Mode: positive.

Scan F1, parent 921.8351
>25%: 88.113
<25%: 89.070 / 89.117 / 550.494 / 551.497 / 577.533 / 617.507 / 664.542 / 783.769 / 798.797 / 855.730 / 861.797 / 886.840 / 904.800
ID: Small ions: 89.070 C3H9N2O+, 88.113 C5H14N+. RT = 10.6 min

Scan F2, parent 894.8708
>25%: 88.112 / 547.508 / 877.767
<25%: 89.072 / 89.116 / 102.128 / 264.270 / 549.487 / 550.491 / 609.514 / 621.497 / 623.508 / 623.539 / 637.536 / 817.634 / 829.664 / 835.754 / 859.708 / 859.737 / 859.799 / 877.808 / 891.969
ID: Small ions: 102.128 C6H16N+, 89.072 C3H9N2O+, 88.112 C5H14N+. RT = 10.3 min

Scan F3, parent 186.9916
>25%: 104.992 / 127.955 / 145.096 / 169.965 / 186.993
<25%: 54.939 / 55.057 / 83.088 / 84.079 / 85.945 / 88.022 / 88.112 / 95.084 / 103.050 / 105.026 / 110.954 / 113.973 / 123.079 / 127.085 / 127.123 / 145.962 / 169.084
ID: Neutral losses: NH3 to 169.965. RT = 12.3 min

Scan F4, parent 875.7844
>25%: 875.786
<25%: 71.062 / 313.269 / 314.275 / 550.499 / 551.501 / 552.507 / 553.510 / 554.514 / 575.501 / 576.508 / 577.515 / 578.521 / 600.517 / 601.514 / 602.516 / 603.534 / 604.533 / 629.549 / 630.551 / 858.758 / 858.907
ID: Tentative composition C55H104NO6+. What was isolated is the M+1 isotope of that ion. Estimated probability 0.73. RT = 10.3 min

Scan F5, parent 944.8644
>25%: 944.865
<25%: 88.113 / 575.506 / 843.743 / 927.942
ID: Tentative composition C60H114NO6+. Likely class: Glycerolipids. Estimated probability 0.90. RT = 10.4 min

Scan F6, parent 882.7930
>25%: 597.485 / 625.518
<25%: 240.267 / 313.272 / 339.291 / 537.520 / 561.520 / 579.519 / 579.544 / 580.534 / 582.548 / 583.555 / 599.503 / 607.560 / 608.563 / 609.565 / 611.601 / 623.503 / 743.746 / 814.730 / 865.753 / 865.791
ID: Likely formula C57H100O5 ([M+NH4]+, ion C57H104NO5+). Likely class: Glycerolipids. A better scan would help confirm this. Estimated probability 0.83. RT = 10.7 min.
Peak formulas, by exact mass: m/z 582.548 C36H72NO4+; m/z 597.485 C39H65O4+; m/z 599.503 C39H67O4+; m/z 608.563 C38H74NO4+; m/z 625.518 C41H69O4+

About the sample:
Organism: Mus musculus
Method: QTOF positive mode
Treatment: adipocyte conditioned medium, BSA
Genotype: RAGE knockout
Material: macrophages
Dataset: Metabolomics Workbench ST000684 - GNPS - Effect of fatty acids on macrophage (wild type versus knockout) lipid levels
